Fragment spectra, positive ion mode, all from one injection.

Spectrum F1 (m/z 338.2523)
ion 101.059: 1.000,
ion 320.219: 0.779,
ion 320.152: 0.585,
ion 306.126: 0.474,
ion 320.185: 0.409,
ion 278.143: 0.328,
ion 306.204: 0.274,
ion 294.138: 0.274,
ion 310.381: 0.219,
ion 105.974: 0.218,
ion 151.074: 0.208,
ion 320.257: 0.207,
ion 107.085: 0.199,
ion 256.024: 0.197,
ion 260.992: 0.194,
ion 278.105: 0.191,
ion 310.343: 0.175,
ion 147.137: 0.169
Best ion formula, uncertain: C16H36NO6+. Another ion of the same compound would help confirm this. Retention time: 5.7 min.

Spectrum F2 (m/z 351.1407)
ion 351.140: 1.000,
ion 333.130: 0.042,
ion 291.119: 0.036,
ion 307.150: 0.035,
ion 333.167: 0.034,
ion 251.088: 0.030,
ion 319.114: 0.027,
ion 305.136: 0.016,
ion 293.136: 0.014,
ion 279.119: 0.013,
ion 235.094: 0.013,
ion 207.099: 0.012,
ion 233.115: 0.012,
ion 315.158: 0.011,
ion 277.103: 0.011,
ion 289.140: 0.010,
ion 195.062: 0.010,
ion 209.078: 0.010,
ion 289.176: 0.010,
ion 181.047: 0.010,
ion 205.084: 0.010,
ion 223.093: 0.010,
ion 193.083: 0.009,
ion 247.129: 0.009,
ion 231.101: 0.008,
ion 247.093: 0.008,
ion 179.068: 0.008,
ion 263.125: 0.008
Ion C16H24NaO7+, likely [M+Na]+ of C16H24O7; structure open. Estimated probability 0.79. Retention time: 5.0 min.
Fragment ions: 181.047 = C7H10NaO4+; 193.083 = C9H14NaO3+; 195.062 = C8H12NaO4+; 205.084 = C10H14NaO3+; 207.099 = C10H16NaO3+; 209.078 = C9H14NaO4+; 223.093 = C10H16NaO4+; 231.101 = C14H15O3+; 235.094 = C11H16NaO4+; 247.093 = C12H16NaO4+; 247.129 = C13H20NaO3+; 251.088 = C11H16NaO5+; 263.125 = C13H20NaO4+; 277.103 = C13H18NaO5+; 279.119 = C13H20NaO5+; 289.140 = C15H22NaO4+; 291.119 = C14H20NaO5+; 293.136 = C16H21O5+; 307.150 = C15H24NaO5+; 319.114 = C15H20NaO6+; 333.130 = C16H22NaO6+; 351.140 = C16H24NaO7+ (precursor)

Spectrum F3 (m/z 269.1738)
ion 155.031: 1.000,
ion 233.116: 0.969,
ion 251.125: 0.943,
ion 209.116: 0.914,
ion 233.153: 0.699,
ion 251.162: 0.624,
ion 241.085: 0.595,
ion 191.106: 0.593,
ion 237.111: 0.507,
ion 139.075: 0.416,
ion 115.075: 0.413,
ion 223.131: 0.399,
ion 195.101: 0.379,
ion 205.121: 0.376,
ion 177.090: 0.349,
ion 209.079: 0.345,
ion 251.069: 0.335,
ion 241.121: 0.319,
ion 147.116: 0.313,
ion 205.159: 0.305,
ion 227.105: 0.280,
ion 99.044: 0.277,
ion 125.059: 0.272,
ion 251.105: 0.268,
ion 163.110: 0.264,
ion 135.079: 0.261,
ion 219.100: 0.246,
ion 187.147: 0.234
Ion C15H25O4+, likely [M+H]+ of C15H24O4; structure open. Estimated probability 0.83. Retention time: 5.9 min.
Fragment ions: 99.044 = C5H7O2+; 115.075 = C6H11O2+; 125.059 = C7H9O2+; 135.079 = C9H11O+; 139.075 = C8H11O2+; 147.116 = C11H15+; 163.110 = C11H15O+; 187.147 = C14H19+; 191.106 = C12H15O2+; 195.101 = C11H15O3+; 205.121 = C13H17O2+; 205.159 = C14H21O+; 209.116 = C12H17O3+; 233.153 = C15H21O2+; 251.162 = C15H23O3+

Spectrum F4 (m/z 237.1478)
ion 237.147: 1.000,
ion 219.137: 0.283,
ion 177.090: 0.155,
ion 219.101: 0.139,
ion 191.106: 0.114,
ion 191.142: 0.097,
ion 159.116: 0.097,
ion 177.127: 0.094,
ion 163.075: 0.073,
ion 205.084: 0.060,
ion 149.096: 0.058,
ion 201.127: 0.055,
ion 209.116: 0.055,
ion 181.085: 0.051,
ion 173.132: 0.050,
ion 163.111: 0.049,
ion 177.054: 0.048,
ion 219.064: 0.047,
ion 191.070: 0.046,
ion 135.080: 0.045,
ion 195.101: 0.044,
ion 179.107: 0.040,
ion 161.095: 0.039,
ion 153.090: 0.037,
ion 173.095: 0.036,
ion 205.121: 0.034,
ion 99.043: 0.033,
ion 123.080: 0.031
Ion C14H21O3+, likely [M+H]+ of C14H20O3; structure open. Estimated probability 0.83. Retention time: 5.4 min.
Fragment ions: 99.043 = C5H7O2+; 123.080 = C8H11O+; 135.080 = C9H11O+; 149.096 = C10H13O+; 153.090 = C9H13O2+; 159.116 = C12H15+; 161.095 = C11H13O+; 163.075 = C10H11O2+; 163.111 = C11H15O+; 173.095 = C12H13O+; 173.132 = C13H17+; 177.090 = C11H13O2+; 177.127 = C12H17O+; 179.107 = C11H15O2+; 181.085 = C10H13O3+; 191.106 = C12H15O2+; 191.142 = C13H19O+; 195.101 = C11H15O3+; 201.127 = C14H17O+; 205.121 = C13H17O2+; 209.116 = C12H17O3+; 219.137 = C14H19O2+; 237.147 = C14H21O3+ (precursor)

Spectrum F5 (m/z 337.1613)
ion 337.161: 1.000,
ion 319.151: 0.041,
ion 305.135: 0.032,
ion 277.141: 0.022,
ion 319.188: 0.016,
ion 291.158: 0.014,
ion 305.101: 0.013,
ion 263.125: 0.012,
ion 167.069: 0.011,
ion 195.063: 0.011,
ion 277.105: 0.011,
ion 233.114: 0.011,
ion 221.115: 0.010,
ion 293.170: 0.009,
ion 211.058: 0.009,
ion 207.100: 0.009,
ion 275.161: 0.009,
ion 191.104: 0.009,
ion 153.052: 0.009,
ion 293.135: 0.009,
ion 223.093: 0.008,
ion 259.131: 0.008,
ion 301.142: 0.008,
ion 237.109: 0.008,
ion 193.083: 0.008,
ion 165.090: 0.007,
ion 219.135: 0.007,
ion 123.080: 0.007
Best ion formula, uncertain: C16H26NaO6+. A better scan would help confirm this. Estimated probability 0.82. Retention time: 5.9 min.
Fragment ions: 123.080 = C8H11O+; 153.052 = C6H10NaO3+; 165.090 = C10H13O2+; 167.069 = C9H11O3+; 191.104 = C10H16NaO2+; 193.083 = C9H14NaO3+; 195.063 = C8H12NaO4+; 207.100 = C12H15O3+; 219.135 = C12H20NaO2+; 221.115 = C11H18NaO3+; 223.093 = C10H16NaO4+; 233.114 = C12H18NaO3+; 237.109 = C11H18NaO4+; 259.131 = C16H19O3+; 263.125 = C13H20NaO4+; 275.161 = C15H24NaO3+; 293.135 = C14H22NaO5+; 305.135 = C15H22NaO5+; 319.151 = C16H24NaO5+; 337.161 = C16H26NaO6+ (precursor)

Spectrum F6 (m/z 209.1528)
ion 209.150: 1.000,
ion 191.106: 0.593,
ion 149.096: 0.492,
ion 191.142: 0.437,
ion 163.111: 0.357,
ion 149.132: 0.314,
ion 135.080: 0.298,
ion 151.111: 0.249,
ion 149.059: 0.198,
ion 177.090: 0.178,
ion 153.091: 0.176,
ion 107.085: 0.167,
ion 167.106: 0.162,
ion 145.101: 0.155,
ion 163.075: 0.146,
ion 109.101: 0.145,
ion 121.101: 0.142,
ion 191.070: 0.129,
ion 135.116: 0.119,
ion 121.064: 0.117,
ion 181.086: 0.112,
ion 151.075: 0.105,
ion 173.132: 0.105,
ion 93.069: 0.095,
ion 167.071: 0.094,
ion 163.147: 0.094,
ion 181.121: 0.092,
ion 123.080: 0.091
Ion C13H21O2+, likely [M+H]+ of C13H20O2; structure open. Estimated probability 0.74. Retention time: 5.9 min.
Possible structures for C13H20O2 [M+H]+ (probability): CC(=O)C=CC12OC1(C)CCCC2(C)C: 7%; CC1=CC(=O)CC(C)(C)C1=CCC(C)O: 4%; something else: 89%
Fragment ions: 93.069 = C7H9+; 107.085 = C8H11+; 109.101 = C8H13+; 121.064 = C8H9O+; 121.101 = C9H13+; 123.080 = C8H11O+; 135.080 = C9H11O+; 135.116 = C10H15+; 145.101 = C11H13+; 149.096 = C10H13O+; 149.132 = C11H17+; 151.075 = C9H11O2+; 151.111 = C10H15O+; 153.091 = C9H13O2+; 163.111 = C11H15O+; 163.147 = C12H19+; 167.106 = C10H15O2+; 173.132 = C13H17+; 181.121 = C11H17O2+; 191.142 = C13H19O+

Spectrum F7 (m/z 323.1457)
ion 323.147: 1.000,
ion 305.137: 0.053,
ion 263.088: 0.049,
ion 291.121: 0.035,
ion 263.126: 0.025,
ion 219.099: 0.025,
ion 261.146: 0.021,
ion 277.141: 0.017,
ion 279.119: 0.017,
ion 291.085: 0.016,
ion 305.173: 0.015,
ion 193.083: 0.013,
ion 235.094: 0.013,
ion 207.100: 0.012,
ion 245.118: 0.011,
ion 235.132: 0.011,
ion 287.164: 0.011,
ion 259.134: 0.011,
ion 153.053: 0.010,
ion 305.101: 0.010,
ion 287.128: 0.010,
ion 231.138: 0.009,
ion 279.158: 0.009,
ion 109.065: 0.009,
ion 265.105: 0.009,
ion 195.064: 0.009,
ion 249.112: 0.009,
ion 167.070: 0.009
Best ion formula, uncertain: C15H24NaO6+. A better scan would help confirm this. Retention time: 4.9 min.

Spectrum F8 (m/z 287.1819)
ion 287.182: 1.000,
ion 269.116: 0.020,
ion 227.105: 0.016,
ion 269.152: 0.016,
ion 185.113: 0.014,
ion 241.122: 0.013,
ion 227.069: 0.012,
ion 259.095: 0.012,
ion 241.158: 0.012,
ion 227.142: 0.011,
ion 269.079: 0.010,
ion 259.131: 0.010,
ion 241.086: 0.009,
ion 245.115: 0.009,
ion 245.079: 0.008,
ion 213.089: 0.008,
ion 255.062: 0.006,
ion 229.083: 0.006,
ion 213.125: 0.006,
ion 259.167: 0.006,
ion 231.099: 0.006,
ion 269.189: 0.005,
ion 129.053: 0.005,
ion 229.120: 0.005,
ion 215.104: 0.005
Best ion formula, uncertain: C13H28NaO5+. Another ion of the same compound would help confirm this. Retention time: 5.7 min.

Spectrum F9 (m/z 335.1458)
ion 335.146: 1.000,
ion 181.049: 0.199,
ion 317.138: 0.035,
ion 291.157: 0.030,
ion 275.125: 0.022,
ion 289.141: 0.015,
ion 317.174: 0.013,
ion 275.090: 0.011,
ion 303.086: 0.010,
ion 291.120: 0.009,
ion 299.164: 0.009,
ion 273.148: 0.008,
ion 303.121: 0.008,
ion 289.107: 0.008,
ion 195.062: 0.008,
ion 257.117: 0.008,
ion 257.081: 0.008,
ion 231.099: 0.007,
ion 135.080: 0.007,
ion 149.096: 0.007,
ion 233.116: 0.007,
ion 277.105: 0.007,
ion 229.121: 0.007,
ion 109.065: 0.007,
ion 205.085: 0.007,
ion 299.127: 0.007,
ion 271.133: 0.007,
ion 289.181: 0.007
Ion C16H24NaO6+, likely [M+Na]+ of C16H24O6; structure open. Estimated probability 0.75. Retention time: 5.2 min.
Fragment ions: 181.049 = C9H9O4+; 275.125 = C14H20NaO4+; 335.146 = C16H24NaO6+ (precursor)

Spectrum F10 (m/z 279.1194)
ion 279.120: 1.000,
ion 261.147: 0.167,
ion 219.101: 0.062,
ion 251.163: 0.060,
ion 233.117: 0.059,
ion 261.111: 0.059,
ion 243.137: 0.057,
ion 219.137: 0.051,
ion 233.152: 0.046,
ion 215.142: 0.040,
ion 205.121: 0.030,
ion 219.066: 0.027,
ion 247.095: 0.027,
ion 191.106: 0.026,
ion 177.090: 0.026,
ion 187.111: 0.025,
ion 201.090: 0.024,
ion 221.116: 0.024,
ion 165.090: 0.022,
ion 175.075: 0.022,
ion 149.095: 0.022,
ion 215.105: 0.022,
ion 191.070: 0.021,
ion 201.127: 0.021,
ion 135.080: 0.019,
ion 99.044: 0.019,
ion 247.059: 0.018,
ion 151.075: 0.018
Ion formula C13H20NaO5+; adduct and structure open. Another ion of the same compound would help confirm this. Retention time: 5.3 min.

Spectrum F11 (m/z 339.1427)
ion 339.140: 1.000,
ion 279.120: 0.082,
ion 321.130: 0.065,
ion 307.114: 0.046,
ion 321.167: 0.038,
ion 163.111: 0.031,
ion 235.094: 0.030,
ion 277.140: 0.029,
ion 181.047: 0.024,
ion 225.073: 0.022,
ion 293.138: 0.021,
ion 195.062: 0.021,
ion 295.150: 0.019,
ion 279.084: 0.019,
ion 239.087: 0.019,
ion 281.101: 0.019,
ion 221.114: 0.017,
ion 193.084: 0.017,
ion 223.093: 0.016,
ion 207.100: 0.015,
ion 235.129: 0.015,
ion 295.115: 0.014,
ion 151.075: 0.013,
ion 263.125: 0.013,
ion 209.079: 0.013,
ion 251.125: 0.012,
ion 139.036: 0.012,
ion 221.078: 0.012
Mass differences fit CH2O2 to 293.138, C5H8O4 to 207.100, C6H10O4 to 193.084, C6H8O6 to 163.111. Fragments with one fitting formula: 163.111 C11H15O+. Retention time: 5.0 min.

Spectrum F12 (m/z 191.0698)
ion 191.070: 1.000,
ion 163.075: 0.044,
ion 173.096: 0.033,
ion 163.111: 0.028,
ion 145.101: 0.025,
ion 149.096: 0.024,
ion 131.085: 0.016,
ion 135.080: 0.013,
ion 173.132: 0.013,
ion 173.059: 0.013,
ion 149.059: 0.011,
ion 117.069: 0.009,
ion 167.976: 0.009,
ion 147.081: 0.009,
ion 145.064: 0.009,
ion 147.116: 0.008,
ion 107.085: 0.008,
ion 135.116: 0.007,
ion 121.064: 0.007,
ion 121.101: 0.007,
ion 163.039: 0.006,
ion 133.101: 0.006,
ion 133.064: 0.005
Best ion formula, uncertain: C11H11O3+. Retention time: 5.7 min.

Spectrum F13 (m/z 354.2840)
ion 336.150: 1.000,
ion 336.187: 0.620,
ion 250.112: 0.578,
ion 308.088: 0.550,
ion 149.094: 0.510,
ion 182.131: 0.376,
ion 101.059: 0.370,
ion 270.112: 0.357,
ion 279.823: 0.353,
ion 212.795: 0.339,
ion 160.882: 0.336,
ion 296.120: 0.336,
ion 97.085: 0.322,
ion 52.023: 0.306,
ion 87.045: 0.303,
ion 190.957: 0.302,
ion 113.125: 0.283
Ion formula C17H40NO6+; adduct and structure open. A better scan would help confirm this. Retention time: 5.0 min.

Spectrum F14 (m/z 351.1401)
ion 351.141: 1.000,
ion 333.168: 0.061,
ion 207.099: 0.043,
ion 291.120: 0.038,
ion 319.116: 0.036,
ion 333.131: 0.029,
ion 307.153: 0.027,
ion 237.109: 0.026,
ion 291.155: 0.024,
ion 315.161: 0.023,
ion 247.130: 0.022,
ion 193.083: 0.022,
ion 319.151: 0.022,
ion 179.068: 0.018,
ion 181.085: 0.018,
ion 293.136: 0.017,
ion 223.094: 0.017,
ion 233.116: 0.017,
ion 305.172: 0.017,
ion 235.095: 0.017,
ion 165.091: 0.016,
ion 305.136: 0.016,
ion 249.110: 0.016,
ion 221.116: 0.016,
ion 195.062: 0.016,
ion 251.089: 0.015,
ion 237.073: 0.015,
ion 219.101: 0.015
Ion C16H24NaO7+, likely [M+Na]+ of C16H24O7; structure open. Estimated probability 0.76. Retention time: 5.6 min.
Fragment ions: 165.091 = C10H13O2+; 179.068 = C8H12NaO3+; 181.085 = C10H13O3+; 193.083 = C9H14NaO3+; 195.062 = C8H12NaO4+; 207.099 = C10H16NaO3+; 219.101 = C13H15O3+; 221.116 = C13H17O3+; 223.094 = C10H16NaO4+; 233.116 = C14H17O3+; 235.095 = C13H15O4+; 237.073 = C10H14NaO5+; 237.109 = C11H18NaO4+; 247.130 = C13H20NaO3+; 291.120 = C14H20NaO5+; 351.141 = C16H24NaO7+ (precursor)

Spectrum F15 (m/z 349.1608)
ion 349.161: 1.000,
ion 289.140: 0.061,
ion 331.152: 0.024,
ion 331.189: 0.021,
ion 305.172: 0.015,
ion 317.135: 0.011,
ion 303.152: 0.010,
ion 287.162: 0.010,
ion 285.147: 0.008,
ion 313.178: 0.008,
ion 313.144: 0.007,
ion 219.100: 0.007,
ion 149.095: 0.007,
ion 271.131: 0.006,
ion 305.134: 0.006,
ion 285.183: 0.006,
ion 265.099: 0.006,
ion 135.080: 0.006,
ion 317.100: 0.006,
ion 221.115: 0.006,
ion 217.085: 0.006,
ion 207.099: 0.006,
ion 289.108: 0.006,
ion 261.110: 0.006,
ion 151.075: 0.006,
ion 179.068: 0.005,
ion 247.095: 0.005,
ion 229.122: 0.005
Ion C17H26NaO6+, likely [M+Na]+ of C17H26O6; structure open. Estimated probability 0.90. Retention time: 5.9 min.
Fragment ions: 135.080 = C9H11O+; 149.095 = C10H13O+; 151.075 = C9H11O2+; 207.099 = C10H16NaO3+; 219.100 = C13H15O3+; 229.122 = C15H17O2+; 247.095 = C14H15O4+; 261.110 = C15H17O4+; 289.140 = C15H22NaO4+; 305.134 = C15H22NaO5+; 305.172 = C16H26NaO4+; 317.135 = C16H22NaO5+; 349.161 = C17H26NaO6+ (precursor)

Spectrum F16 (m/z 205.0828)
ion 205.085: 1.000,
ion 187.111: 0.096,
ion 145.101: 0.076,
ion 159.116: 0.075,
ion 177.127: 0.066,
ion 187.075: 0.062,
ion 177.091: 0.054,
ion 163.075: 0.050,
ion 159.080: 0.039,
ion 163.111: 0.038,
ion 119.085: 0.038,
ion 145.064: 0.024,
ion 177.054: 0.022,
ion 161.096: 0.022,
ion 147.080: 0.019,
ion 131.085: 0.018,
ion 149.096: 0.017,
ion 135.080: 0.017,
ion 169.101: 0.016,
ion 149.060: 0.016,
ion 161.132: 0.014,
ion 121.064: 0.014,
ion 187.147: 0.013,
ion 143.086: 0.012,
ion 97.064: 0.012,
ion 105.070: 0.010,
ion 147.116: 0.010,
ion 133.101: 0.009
Fragments with one fitting formula: 149.096 C10H13O+, 135.080 C9H11O+, 133.101 C10H13+, 121.064 C8H9O+, 119.085 C9H11+, 105.070 C8H9+, 97.064 C6H9O+. Retention time: 5.1 min.

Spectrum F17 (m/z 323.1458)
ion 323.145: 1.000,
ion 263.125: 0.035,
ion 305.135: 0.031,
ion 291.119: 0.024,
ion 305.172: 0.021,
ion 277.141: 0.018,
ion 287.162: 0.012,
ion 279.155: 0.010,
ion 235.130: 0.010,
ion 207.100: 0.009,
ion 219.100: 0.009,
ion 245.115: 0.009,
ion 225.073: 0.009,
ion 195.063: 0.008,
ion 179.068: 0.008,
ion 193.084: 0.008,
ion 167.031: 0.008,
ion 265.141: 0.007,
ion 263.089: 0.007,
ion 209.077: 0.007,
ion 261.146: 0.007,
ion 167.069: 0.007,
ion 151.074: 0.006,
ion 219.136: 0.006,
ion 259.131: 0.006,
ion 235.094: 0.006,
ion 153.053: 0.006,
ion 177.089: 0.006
Ion C15H24NaO6+, likely [M+Na]+ of C15H24O6; structure open. A better scan would help confirm this. Estimated probability 0.77. Retention time: 5.5 min.
Fragment ions: 151.074 = C9H11O2+; 153.053 = C6H10NaO3+; 167.031 = C6H8NaO4+; 167.069 = C9H11O3+; 177.089 = C11H13O2+; 179.068 = C8H12NaO3+; 195.063 = C8H12NaO4+; 207.100 = C12H15O3+; 209.077 = C9H14NaO4+; 219.100 = C13H15O3+; 225.073 = C9H14NaO5+; 235.094 = C11H16NaO4+; 235.130 = C12H20NaO3+; 245.115 = C15H17O3+; 261.146 = C14H22NaO3+; 263.089 = C12H16NaO5+; 277.141 = C14H22NaO4+; 279.155 = C14H24NaO4+; 291.119 = C14H20NaO5+; 305.135 = C15H22NaO5+; 323.145 = C15H24NaO6+ (precursor)

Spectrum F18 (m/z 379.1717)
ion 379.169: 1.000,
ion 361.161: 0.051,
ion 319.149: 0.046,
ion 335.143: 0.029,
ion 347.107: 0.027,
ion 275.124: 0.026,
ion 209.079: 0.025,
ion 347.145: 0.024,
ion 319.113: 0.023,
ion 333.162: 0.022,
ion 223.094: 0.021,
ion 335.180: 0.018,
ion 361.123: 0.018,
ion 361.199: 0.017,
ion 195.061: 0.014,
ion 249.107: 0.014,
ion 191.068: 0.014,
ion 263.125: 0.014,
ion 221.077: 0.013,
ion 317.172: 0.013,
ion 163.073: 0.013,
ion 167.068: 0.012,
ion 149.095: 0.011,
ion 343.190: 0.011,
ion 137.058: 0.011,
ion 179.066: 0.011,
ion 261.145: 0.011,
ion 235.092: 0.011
Ion C18H28NaO7+, likely [M+Na]+ of C18H28O7; structure open. Estimated probability 0.77. Retention time: 5.6 min.
Fragment ions: 137.058 = C8H9O2+; 149.095 = C10H13O+; 163.073 = C8H12NaO2+; 191.068 = C9H12NaO3+; 195.061 = C8H12NaO4+; 209.079 = C9H14NaO4+; 221.077 = C10H14NaO4+; 223.094 = C10H16NaO4+; 235.092 = C11H16NaO4+; 261.145 = C14H22NaO3+; 263.125 = C13H20NaO4+; 275.124 = C14H20NaO4+; 317.172 = C17H26NaO4+; 319.113 = C15H20NaO6+; 347.145 = C17H24NaO6+; 361.161 = C18H26NaO6+; 379.169 = C18H28NaO7+ (precursor)

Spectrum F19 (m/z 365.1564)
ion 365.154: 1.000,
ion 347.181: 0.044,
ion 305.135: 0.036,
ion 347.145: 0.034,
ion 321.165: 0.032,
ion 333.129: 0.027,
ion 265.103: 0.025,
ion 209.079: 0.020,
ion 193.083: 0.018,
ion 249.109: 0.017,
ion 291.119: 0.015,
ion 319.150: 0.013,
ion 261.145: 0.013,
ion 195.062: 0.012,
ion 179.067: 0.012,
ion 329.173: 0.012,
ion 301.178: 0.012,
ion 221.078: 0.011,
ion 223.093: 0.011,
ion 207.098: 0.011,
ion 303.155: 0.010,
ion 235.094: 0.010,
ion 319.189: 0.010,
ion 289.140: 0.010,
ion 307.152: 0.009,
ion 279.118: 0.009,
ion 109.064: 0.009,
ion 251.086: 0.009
Ion C17H26NaO7+, likely [M+Na]+ of C17H26O7; structure open. Estimated probability 0.78. Retention time: 5.7 min.
Fragment ions: 109.064 = C7H9O+; 179.067 = C8H12NaO3+; 193.083 = C9H14NaO3+; 195.062 = C8H12NaO4+; 207.098 = C10H16NaO3+; 209.079 = C9H14NaO4+; 221.078 = C10H14NaO4+; 223.093 = C10H16NaO4+; 235.094 = C11H16NaO4+; 249.109 = C12H18NaO4+; 261.145 = C14H22NaO3+; 265.103 = C12H18NaO5+; 279.118 = C13H20NaO5+; 289.140 = C15H22NaO4+; 291.119 = C14H20NaO5+; 305.135 = C15H22NaO5+; 319.150 = C16H24NaO5+; 321.165 = C16H26NaO5+; 333.129 = C16H22NaO6+; 347.145 = C17H24NaO6+; 365.154 = C17H26NaO7+ (precursor)

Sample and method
Source given for the study: environmental samples
Acquired on: LTQ Orbitrap Elite
Study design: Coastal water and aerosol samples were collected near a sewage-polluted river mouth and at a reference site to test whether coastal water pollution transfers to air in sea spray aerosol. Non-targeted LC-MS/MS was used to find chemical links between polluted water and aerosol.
Material: sea spray aerosol on filter
Project: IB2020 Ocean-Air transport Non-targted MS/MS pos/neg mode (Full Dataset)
